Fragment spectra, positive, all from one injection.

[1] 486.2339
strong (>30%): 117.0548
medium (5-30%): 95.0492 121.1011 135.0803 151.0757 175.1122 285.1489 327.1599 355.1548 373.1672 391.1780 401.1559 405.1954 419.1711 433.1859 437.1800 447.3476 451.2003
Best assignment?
Best ion formula, uncertain: C23H36NO10+. RT = 6.5 min.
Peak assignments: 437.1800: C22H29O9+ loss of CH7NO; 433.1859: C23H29O8+ loss of 2 H2O + NH3; 419.1711: C22H27O8+ loss of CH9NO2; 355.1548: C21H23O5+ loss of C2H13NO5; 327.1599: C20H23O4+ loss of C3H13NO6; 175.1122: C12H15O+; 151.0757: C9H11O2+; 135.0803: C9H11O+; 121.1011: C9H13+; 117.0548: C5H9O3+; 95.0492: C6H7O+

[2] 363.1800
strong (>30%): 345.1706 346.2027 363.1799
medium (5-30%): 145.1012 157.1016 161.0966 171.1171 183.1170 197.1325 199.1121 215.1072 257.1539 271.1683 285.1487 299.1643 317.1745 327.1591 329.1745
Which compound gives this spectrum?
Ion C20H27O6+, likely [M+H]+ of C20H26O6; structure open. RT = 6.5 min.
Peak assignments: 363.1799: C20H27O6+ (precursor); 345.1706: C20H25O5+ loss of H2O; 327.1591: C20H23O4+ loss of 2 H2O; 317.1745: C19H25O4+ loss of CH2O2; 299.1643: C19H23O3+ loss of CH2O2 + H2O; 285.1487: C18H21O3+ loss of C2H6O3; 257.1539: C17H21O2+ loss of C3H6O4; 215.1072: C14H15O2+ loss of C6H12O4; 199.1121: C14H15O+ loss of C6H12O5; 197.1325: C15H17+ loss of C5H10O6; 183.1170: C14H15+ loss of C6H12O6; 171.1171: C13H15+ loss of C7H12O6; 161.0966: C11H13O+; 157.1016: C12H13+; 145.1012: C11H13+

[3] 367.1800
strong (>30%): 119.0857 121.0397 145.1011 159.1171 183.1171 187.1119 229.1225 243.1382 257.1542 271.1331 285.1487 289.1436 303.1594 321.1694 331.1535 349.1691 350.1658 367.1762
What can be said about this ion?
Probably not a sample metabolite as such: calcium adduct ion, CaC18H31O5+. RT = 6.6 min

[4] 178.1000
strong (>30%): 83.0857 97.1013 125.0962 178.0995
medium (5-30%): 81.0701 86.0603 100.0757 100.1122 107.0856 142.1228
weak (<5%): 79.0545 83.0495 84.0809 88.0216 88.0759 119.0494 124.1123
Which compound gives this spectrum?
[M+H]+ of C8H16ClNO; best candidate, uncertain: 8-chlorooctanamide, NC(=O)CCCCCCCCl. RT = 6.6 min.
Peak assignments: 178.0995: C8H17ClNO+ (precursor); 142.1228: C8H16NO+ loss of HCl; 100.1122: C6H14N+ loss of C2H3ClO; 100.0757: C5H10NO+ loss of C3H7Cl; 97.1013: C7H13+ loss of CH4ClNO; 86.0603: C4H8NO+ loss of C4H9Cl; 83.0857: C6H11+ loss of C2H6ClNO; 81.0701: C6H9+ loss of C2H8ClNO; 79.0545: C6H7+ loss of C2H10ClNO
Structure candidates for C8H16ClNO [M+H]+, most likely first: 0.64 8-chlorooctanamide, NC(=O)CCCCCCCCl; 0.36 other

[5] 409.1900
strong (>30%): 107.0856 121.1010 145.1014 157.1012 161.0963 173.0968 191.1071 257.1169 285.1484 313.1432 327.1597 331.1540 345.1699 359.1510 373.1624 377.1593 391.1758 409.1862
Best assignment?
Probably not a sample metabolite as such: calcium adduct ion, CaC17H36NO5Cl+. RT = 6.7 min

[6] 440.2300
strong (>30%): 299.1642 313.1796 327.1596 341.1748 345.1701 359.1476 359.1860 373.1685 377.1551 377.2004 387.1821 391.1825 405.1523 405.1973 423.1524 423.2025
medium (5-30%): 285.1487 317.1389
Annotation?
Ion C22H34NO8+, likely [M+NH4]+ of C22H30O8; structure open. RT = 6.7 min.
Peak assignments: 423.2025: C22H31O8+ loss of NH3; 387.1821: C22H27O6+ loss of 2 H2O + NH3; 359.1860: C21H27O5+ loss of CH7NO3; 345.1701: C20H25O5+ loss of C2H9NO3; 341.1748: C21H25O4+ loss of CH9NO4; 327.1596: C20H23O4+ loss of C2H11NO4; 313.1796: C20H25O3+ loss of C2H9NO5; 299.1642: C19H23O3+ loss of C3H11NO5

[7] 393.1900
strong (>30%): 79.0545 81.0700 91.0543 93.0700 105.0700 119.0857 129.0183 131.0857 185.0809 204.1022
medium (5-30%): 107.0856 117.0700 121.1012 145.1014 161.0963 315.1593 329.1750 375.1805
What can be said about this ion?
Ion C21H29O7+, likely [M+H]+ of C21H28O7; structure open. RT = 6.7 min.
Peak assignments: 375.1805: C21H27O6+ loss of H2O; 329.1750: C20H25O4+ loss of CH2O2 + H2O; 315.1593: C19H23O4+ loss of C2H6O3; 185.0809: C9H13O4+; 161.0963: C11H13O+; 145.1014: C11H13+; 131.0857: C10H11+; 129.0183: C5H5O4+; 121.1012: C9H13+; 119.0857: C9H11+; 117.0700: C9H9+; 107.0856: C8H11+; 105.0700: C8H9+; 93.0700: C7H9+; 91.0543: C7H7+; 81.0700: C6H9+; 79.0545: C6H7+

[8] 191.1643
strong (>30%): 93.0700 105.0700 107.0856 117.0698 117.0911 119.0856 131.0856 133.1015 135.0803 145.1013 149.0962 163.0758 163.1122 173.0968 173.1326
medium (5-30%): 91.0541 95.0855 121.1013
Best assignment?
Ion C10H23O3+, likely [M+H]+ of C10H22O3; structure open. RT = 6.7 min

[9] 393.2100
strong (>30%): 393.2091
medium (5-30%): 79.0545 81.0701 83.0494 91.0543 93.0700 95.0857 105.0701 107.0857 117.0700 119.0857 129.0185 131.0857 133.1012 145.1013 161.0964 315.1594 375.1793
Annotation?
Ranked ion formulas (unconfirmed): C22H33O4S+ (96% of fragment height); C16H34NaO9+ (85% of fragment height). If right, neutral C22H32O4S, [M+H]+. If C22H33O4S+: fragment formulas: 315.1594 C19H23O4+, 161.0964 C11H13O+, 145.1013 C11H13+, 133.1012 C10H13+, 131.0857 C10H11+, 129.0185 C5H5O4+, 119.0857 C9H11+, 117.0700 C9H9+, 107.0857 C8H11+, 105.0701 C8H9+, 95.0857 C7H11+, 93.0700 C7H9+, 91.0543 C7H7+, 83.0494 C5H7O+, 81.0701 C6H9+, 79.0545 C6H7+. RT = 6.8 min

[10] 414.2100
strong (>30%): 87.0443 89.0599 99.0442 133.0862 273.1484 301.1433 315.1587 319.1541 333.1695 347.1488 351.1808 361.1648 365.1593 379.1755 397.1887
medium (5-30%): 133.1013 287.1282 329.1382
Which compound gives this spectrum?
By mass alone: 133.1013 C10H13+, 133.0862 C6H13O3+, 99.0442 C5H7O2+, 89.0599 C4H9O2+, 87.0443 C4H7O2+. Commonly read as 133.0862 (polyethylene glycol unit), 89.0599 (polyethylene glycol unit), though other structures fit. RT = 6.8 min

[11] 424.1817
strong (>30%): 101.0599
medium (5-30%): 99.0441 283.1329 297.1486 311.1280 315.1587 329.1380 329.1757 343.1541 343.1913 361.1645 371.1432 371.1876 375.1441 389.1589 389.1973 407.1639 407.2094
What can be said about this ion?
By mass alone: 101.0599 C5H9O2+, 99.0441 C5H7O2+. RT = 6.8 min

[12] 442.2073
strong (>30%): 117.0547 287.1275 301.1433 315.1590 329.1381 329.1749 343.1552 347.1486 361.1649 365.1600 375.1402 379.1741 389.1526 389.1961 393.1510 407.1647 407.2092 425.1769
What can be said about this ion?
Ion C21H32NO9+, likely [M+NH4]+ of C21H28O9; structure open. RT = 6.8 min.
Peak assignments: 365.1600: C19H25O7+ loss of C2H7NO2; 361.1649: C20H25O6+ loss of CH7NO3; 347.1486: C19H23O6+ loss of C2H9NO3; 343.1552: C20H23O5+ loss of CH9NO4; 329.1749: C20H25O4+ loss of CH7NO5; 329.1381: C19H21O5+ loss of C2H11NO4; 315.1590: C19H23O4+ loss of C2H9NO5; 301.1433: C18H21O4+ loss of C3H11NO5; 117.0547: C5H9O3+

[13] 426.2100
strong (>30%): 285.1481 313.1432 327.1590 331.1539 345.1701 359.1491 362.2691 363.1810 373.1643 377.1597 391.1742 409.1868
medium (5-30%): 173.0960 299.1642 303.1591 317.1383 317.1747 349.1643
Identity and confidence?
Mass differences fit H2O + NH3 to 391.1742. RT = 6.9 min

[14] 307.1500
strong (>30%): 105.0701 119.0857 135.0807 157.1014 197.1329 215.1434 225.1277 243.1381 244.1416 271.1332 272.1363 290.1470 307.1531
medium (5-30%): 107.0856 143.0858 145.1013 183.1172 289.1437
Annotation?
By mass alone: 157.1014 C12H13+, 145.1013 C11H13+, 143.0858 C11H11+, 135.0807 C9H11O+, 119.0857 C9H11+, 107.0856 C8H11+, 105.0701 C8H9+. RT = 7.0 min

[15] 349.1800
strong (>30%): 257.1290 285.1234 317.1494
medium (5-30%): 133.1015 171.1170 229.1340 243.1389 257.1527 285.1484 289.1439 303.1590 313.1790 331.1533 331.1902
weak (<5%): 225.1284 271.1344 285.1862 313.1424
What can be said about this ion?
Reads as metal adduct ion. RT = 7.0 min

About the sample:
Organism listed for the study: Coral reef
Study design: Exudates released by coral reef primary producers (two corals and three algal types) from Mo'orea were profiled by untargeted LC-MS/MS in incubation experiments. The design compares producer incubations with control seawater aquaria, in day and night incubations.
Preparation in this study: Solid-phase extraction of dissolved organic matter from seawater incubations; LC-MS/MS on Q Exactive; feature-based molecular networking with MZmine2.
Sample: setting: coral reef, Mo'orea (mesocosm incubation); material: seawater exudate (dissolved organic matter)
Title: IIN - Coral Reef Metabolites Moorea
Keywords: GNPS, iin, coral reef, Moorea
